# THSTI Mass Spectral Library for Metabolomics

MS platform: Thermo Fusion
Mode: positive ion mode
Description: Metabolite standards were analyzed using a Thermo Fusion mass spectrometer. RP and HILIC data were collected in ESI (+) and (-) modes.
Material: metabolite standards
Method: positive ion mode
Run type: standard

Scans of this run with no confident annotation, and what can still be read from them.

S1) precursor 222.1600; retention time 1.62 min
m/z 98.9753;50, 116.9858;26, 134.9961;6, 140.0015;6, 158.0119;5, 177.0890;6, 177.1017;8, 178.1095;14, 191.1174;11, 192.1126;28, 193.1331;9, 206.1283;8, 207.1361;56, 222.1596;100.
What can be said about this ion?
Likely formula C12H19N3O ([M+H]+, ion C12H20N3O+). (p = 0.85).
Peaks:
222.1596 = precursor
207.1361 = C11H17N3O+•
206.1283 = C11H16N3O+
193.1331 = C11H17N2O+
192.1126 = C10H14N3O+
191.1174 = C11H15N2O+
178.1095 = C10H14N2O+•
177.1017 = C10H13N2O+

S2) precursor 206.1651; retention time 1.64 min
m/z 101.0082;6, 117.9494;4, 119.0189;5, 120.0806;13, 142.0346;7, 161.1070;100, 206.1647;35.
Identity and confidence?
Likely formula C12H19N3 ([M+H]+, ion C12H20N3+). (p = 0.75).
Peaks:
206.1647 = precursor
161.1070 = C10H13N2+
120.0806 = C8H10N+

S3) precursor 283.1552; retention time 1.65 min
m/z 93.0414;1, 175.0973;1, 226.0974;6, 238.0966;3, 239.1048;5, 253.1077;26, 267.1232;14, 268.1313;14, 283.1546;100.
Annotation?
Ion formula probably C16H19N4O+. (p = 0.64).
Peaks:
283.1546 = precursor
268.1313 = C15H16N4O+•
253.1077 = C14H13N4O+
239.1048 = C14H13N3O+•
238.0966 = C14H12N3O+
226.0974 = C13H12N3O+
175.0973 = C9H11N4+

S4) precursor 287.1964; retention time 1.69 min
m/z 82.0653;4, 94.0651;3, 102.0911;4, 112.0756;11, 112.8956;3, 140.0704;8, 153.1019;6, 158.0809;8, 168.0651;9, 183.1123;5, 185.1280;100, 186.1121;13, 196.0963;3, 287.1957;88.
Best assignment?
Ion formula probably C14H27N2O4+. (p = 0.69).
Peaks:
287.1957 = precursor
186.1121 = C9H16NO3+
185.1280 = C9H17N2O2+
183.1123 = C9H15N2O2+
158.0809 = C7H12NO3+
153.1019 = C8H13N2O+
140.0704 = C7H10NO2+
112.0756 = C6H10NO+
102.0911 = C5H12NO+

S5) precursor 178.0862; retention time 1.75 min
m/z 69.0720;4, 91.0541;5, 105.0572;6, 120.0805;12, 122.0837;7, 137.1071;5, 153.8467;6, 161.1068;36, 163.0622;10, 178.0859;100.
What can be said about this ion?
Likely formula C10H11NO2 ([M+H]+, ion C10H12NO2+).

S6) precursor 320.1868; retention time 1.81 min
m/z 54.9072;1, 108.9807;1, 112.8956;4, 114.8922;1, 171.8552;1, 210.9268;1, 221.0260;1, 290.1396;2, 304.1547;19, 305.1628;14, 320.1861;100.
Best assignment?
Ion formula probably C19H22N5+.

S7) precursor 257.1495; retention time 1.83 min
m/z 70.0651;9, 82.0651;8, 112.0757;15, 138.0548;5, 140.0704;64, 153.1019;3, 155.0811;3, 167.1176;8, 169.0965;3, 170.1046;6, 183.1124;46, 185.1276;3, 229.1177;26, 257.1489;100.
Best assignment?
Precursor loses C2H4 to 229.1177. Formula candidates: C12H21N2O4+ (score 0.75, explains 93%). If right, neutral C12H20N2O4, [M+H]+. Assuming C12H21N2O4+: peaks explained: 229.1177 C10H17N2O4+, 185.1276 C9H17N2O2+, 183.1124 C9H15N2O2+, 169.0965 C8H13N2O2+, 167.1176 C9H15N2O+, 155.0811 C7H11N2O2+, 153.1019 C8H13N2O+, 140.0704 C7H10NO2+, 138.0548 C7H8NO2+, 112.0757 C6H10NO+, 82.0651 C5H8N+, 70.0651 C4H8N+. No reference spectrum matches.

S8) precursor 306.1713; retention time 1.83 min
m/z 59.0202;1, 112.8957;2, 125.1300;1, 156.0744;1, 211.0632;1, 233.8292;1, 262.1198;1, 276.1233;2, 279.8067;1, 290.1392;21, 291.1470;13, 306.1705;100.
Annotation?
Formula: undetermined. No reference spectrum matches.

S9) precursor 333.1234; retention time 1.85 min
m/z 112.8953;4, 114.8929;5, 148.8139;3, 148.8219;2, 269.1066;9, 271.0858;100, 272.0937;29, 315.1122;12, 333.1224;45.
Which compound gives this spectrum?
Ion formula probably C20H17N2O3+. (p = 0.85).
Chance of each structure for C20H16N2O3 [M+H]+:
0.07 Cc1cccc(C)c1-c1cn(-c2ccc(C(=O)O)c(O)c2)cc1C#N
0.06 CCc1c(-c2ccccc2)c(C#N)cn1-c1ccc(C(=O)O)c(O)c1
0.05 COc1ccc(-n2cc3c(=O)nccc-3c3ccccc32)cc1OC
0.05 COc1ccc(-c2cc(-c3ccccc3)[nH]c(=O)c2C#N)c(OC)c1
0.04 Cc1ccc(-c2cn(-c3ccc(C(=O)O)c(O)c3)cc2C#N)c(C)c1
0.73 not listed
Peaks:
333.1224 = precursor
315.1122 = C20H15N2O2+
272.0937 = C18H12N2O+•
271.0858 = C18H11N2O+
269.1066 = C19H13N2+

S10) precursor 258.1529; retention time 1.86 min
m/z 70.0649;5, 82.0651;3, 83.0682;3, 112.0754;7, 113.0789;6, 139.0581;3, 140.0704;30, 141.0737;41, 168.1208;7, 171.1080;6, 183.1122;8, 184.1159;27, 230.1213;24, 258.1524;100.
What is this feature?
Precursor loses C2H4 to 230.1213. Small ions: 140.0704 C7H10NO2+, 112.0754 C6H10NO+, 82.0651 C5H8N+, 70.0649 C4H8N+. Formula candidates: C13H24NO2S+ (score 0.47, explains 65%). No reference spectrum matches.

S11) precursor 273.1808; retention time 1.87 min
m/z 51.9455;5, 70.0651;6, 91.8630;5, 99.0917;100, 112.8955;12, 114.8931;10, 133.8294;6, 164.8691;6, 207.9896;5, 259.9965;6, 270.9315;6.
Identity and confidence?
Ion formula probably C13H25N2O4+. (p = 0.61).
Peaks:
99.0917 = C5H11N2+
70.0651 = C4H8N+

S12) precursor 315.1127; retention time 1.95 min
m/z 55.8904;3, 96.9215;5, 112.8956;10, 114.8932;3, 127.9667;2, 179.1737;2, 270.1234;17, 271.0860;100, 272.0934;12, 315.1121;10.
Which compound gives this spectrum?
Ion formula probably C20H15N2O2+. (p = 0.59).
Chance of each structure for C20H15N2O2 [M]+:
0.16 COc1ccc2c(c1)n1c(=O)c3cccc4cccc(c43)c1[n+]2C
0.84 not listed
Peaks:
315.1121 = precursor
271.0860 = C18H11N2O+

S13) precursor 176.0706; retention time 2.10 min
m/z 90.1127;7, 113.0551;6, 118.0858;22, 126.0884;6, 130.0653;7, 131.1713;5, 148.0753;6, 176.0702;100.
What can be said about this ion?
Ion formula probably C10H10NO2+.

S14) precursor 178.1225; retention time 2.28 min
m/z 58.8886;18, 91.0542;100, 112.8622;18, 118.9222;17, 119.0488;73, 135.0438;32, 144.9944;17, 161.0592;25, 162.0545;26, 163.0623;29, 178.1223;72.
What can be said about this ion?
Composition C11H16NO+; not identified further.

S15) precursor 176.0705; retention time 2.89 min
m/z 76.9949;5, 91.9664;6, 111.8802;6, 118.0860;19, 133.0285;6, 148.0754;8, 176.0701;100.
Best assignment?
Ion formula probably C10H10NO2+.
